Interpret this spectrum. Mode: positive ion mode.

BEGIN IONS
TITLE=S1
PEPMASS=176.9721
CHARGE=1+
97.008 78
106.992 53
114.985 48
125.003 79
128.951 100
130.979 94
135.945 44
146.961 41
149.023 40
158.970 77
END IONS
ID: Likely inorganic or metal-containing ion. It comes off at 4.9 min.

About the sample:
Mass spectrometer: Q Exactive
Method: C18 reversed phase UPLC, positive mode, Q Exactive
Run type: blank
Dataset: Massive Cotton pos gutcontent faeces
